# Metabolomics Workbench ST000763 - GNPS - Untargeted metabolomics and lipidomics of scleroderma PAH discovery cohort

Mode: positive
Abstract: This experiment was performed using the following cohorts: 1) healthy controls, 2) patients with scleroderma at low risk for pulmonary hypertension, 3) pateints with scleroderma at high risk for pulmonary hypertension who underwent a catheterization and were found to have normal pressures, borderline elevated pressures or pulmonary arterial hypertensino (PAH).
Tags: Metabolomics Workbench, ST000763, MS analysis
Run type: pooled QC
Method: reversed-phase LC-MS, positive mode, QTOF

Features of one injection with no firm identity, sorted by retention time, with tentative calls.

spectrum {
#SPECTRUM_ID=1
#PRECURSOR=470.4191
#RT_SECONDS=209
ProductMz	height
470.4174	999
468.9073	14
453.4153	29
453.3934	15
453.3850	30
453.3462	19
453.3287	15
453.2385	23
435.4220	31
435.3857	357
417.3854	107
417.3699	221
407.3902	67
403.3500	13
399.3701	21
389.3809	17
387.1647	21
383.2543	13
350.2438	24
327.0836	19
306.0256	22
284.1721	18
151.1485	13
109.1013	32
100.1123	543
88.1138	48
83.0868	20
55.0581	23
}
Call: Ion formula C28H56NO4+; adduct and structure open. Class: Fatty Acyls. This scan alone may not settle the call. Estimated probability 0.97.

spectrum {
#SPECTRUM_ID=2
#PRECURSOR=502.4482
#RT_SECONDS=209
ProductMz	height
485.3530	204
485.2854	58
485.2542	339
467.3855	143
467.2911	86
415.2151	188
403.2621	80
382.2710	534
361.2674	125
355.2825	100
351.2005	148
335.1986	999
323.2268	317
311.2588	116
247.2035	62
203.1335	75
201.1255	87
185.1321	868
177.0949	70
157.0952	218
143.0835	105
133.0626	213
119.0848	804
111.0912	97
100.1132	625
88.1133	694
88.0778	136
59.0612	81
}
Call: Fragments with one fitting formula: 119.0848 C9H11+, 111.0912 C6H11N2+, 59.0612 C2H7N2+. Formula: undetermined. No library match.

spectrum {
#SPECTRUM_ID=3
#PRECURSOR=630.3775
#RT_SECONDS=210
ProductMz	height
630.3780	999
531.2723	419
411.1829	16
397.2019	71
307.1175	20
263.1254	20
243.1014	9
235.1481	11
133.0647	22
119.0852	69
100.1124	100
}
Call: Fragments with one fitting formula: 119.0852 C9H11+, 100.1124 C6H14N+. Ranked ion formulas (unconfirmed): C39H52NO6+ (94% of fragment height). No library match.

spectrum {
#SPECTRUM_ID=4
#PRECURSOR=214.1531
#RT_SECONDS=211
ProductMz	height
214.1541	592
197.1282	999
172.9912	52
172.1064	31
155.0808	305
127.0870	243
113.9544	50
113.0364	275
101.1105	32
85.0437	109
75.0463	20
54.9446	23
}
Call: Neutral losses: NH3 to 197.1282, C3H9N to 155.0808. Ion formula probably C10H20N3O2+. This scan alone may not settle the call. Estimated probability 0.62.

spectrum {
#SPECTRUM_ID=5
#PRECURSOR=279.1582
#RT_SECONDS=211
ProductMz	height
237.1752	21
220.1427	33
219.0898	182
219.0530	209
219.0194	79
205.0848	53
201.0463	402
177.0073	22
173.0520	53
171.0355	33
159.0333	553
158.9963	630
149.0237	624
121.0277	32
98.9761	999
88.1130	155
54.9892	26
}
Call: Probably not a sample metabolite as such: calcium adduct ion, CaC10H27N2O4+. Estimated probability 0.73.

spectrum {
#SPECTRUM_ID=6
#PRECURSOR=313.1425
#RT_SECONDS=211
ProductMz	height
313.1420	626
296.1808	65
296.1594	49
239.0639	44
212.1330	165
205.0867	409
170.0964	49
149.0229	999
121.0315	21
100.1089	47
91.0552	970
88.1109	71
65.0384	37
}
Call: [M+H]+ of C19H20O4; probably Benzyl butyl phthalate, CCCCOC(=O)c1ccccc1C(=O)OCc1ccccc1 or a near isomer. Estimated probability 0.80.
Ranked candidates for C19H20O4 [M+H]+: 44% Benzyl butyl phthalate, CCCCOC(=O)c1ccccc1C(=O)OCc1ccccc1; 56% something else

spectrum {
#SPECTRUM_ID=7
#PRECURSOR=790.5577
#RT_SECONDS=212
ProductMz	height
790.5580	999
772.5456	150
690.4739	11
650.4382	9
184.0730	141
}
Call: Ion formula probably C42H81NO10P+. Class: Glycerophospholipids. Estimated probability 0.90.

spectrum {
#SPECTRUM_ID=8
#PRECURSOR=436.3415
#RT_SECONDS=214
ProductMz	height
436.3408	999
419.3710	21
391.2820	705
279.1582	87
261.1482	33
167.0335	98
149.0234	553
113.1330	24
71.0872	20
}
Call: Ion formula probably C26H46NO4+. This spectrum alone may not be enough to confirm it. Estimated probability 0.66.

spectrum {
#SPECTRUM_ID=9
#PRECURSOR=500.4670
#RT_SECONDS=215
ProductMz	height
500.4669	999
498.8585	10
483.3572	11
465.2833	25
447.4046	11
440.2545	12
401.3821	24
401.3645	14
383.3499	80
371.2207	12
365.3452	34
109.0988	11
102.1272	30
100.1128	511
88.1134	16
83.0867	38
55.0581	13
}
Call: Fragments with one fitting formula: 102.1272 C6H16N+, 100.1128 C6H14N+. Ranked ion formulas (unconfirmed): C30H62NO4+ (43% of fragment height). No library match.

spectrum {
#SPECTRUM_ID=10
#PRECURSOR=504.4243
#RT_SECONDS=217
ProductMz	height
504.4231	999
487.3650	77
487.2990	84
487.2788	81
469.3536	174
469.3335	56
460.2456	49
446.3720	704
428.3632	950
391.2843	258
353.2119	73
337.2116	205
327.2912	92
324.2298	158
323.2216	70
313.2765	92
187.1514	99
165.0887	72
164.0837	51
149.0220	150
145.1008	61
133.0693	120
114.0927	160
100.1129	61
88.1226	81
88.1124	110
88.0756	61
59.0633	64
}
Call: Fragments with one fitting formula: 145.1008 C11H13+, 100.1129 C6H14N+, 88.1124 C5H14N+, 88.0756 C4H10NO+. Formula: undetermined. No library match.

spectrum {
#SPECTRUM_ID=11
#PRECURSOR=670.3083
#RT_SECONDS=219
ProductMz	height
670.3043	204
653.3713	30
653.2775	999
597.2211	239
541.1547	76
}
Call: Ranked ion formulas (unconfirmed): C32H48NO14+ (79% of fragment height). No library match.

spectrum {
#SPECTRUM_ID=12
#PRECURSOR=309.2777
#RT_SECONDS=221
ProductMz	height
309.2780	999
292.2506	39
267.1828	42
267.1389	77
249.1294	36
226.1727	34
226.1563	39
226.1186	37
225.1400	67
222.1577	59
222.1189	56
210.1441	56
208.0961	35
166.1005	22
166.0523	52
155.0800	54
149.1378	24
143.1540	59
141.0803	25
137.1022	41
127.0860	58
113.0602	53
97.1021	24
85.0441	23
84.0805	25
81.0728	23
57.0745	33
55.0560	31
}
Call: Fragments with one fitting formula: 113.0602 C6H9O2+, 84.0805 C5H10N+. Formula: undetermined. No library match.

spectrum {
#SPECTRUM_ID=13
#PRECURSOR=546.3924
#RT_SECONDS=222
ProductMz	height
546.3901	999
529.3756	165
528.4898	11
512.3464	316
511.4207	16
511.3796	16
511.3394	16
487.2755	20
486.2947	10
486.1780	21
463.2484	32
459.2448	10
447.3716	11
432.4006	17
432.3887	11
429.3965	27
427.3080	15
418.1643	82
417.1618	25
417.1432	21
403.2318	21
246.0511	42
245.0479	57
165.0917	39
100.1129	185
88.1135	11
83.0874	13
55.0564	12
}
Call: Fragments with one fitting formula: 165.0917 C10H13O2+, 100.1129 C6H14N+. Formula: undetermined. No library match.

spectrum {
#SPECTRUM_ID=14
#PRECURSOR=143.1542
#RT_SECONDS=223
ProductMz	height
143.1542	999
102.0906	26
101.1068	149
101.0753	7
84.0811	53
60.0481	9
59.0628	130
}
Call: Neutral losses: C3H6 to 101.1068, C3H9N to 84.0811. C8H19N2+; most likely C8H18N2 as [M+H]+. No structure assigned. Estimated probability 0.87.
Ranked candidates for C8H18N2 [M+H]+: 6% N,N'-di(propan-2-yl)ethene-1,2-diamine, CC(C)NC=CNC(C)C; 6% N,N'-di(propan-2-yl)ethanimidamide, CC(=NC(C)C)NC(C)C; 88% something else

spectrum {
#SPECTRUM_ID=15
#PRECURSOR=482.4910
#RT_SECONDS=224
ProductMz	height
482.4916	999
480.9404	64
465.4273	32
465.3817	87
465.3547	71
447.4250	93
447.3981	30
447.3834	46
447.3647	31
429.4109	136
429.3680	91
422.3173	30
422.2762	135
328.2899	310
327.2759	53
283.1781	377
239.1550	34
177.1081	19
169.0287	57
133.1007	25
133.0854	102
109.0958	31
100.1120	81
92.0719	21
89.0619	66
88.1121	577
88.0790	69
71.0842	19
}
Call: Fragments with one fitting formula: 100.1120 C6H14N+, 88.1121 C5H14N+. Formula: undetermined. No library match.
